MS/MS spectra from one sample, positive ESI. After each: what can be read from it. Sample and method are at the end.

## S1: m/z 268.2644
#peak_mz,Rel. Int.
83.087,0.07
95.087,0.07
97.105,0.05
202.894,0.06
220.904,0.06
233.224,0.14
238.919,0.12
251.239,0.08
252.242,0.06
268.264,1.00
Best ion formula, uncertain: C17H34NO+. Retention time: 5.8 min.

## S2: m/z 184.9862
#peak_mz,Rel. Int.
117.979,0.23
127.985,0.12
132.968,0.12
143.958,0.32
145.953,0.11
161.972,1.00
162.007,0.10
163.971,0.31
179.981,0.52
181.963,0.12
Likely inorganic or metal-containing ion. A better scan would help confirm this. Retention time: 5.9 min.

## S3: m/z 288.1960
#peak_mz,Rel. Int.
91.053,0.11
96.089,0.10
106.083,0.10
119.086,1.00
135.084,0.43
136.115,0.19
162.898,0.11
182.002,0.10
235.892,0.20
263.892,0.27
Composition C18H26NO2+; not identified further. Some main peaks are unassigned, so the spectrum may be mixed. Retention time: 5.9 min.

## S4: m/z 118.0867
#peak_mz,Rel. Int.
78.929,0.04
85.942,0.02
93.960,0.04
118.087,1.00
Best ion formula, uncertain: C5H12NO2+. Retention time: 6.1 min.

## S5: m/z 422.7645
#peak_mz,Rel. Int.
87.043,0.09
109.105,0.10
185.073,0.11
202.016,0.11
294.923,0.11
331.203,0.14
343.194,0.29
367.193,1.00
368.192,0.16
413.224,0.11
No confident formula. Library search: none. Retention time: 6.1 min.

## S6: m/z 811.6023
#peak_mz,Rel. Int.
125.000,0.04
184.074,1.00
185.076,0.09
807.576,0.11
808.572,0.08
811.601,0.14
A weak lead: PC 38:4, C46H84NO8P, [M+H]+. The selected precursor is its M+1 isotope peak. Retention time: 6.1 min.

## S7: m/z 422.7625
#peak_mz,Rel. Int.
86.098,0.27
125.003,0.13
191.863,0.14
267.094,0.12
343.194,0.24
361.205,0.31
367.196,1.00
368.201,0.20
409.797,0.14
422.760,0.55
No confident formula. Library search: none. Retention time: 6.2 min.

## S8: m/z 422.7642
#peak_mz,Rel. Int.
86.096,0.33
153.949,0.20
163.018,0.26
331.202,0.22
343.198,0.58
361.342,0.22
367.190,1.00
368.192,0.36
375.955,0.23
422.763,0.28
No confident formula. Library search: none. Retention time: 6.4 min.

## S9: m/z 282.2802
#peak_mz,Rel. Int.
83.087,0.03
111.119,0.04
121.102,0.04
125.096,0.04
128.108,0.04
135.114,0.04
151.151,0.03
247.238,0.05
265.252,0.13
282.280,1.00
Composition C18H36NO+; not identified further. Retention time: 6.4 min.

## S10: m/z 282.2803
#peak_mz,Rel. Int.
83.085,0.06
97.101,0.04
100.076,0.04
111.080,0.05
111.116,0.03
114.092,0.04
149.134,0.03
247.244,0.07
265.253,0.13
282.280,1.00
A weak lead: FA 18:1 amide, C18H35NO, [M+H]+. Retention time: 6.4 min.
Peak formulas, by exact mass: 282.280: precursor; 265.253: C18H33O+ (NH3 lost); 247.244: C18H31+ (H2O + NH3 lost); 149.134: C11H17+ (C7H19NO lost); 114.092: C6H12NO+ (C12H24 lost); 111.116: C8H15+ (C10H21NO lost); 111.080: C7H11O+ (C11H25N lost); 100.076: C5H10NO+ (C13H26 lost); 97.101: C7H13+ (C11H23NO lost); 83.085: C6H11+ (C12H25NO lost)

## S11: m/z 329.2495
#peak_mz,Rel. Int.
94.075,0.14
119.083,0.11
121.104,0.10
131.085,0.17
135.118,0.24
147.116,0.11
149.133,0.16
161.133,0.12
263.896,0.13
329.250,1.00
Best ion formula, uncertain: C22H33O2+. Retention time: 6.5 min.

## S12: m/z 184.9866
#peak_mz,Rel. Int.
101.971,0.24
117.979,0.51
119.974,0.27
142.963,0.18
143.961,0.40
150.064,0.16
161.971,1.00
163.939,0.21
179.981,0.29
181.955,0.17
Likely inorganic or metal-containing ion. A better scan would help confirm this. Retention time: 6.5 min.

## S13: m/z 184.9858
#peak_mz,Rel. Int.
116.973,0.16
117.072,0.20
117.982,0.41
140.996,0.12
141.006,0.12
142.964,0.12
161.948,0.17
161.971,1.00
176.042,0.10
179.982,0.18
Likely inorganic or metal-containing ion. A better scan would help confirm this. Retention time: 6.6 min.

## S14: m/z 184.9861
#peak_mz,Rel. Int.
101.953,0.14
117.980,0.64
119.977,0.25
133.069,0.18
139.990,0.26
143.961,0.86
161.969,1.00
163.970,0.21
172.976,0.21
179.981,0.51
Likely inorganic or metal-containing ion. Retention time: 6.6 min.

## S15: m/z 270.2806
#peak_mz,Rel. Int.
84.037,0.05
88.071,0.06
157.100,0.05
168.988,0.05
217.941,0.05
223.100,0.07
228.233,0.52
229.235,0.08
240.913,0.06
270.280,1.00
Likely formula C17H35NO ([M+H]+, ion C17H36NO+). A better scan would help confirm this. Retention time: 6.6 min.
Structure candidates for C17H35NO [M+H]+, most likely first: N-(propan-2-yl)tetradecanamide, CCCCCCCCCCCCCC(=O)NC(C)C (0.09); 12-methyl-N-propan-2-yltridecanamide, CC(C)CCCCCCCCCCC(=O)NC(C)C (0.03); not listed (0.88)
Peak formulas, by exact mass: 270.280: precursor; 228.233: C14H30NO+ (C3H6 lost)

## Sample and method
Organism or sample type: Mus musculus
Mass spectrometer: maXis
Study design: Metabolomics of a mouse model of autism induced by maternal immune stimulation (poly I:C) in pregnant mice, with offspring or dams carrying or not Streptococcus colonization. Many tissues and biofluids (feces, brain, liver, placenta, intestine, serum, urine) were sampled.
Material: serum
Treatment: poly I:C, no Streptococcus
Study: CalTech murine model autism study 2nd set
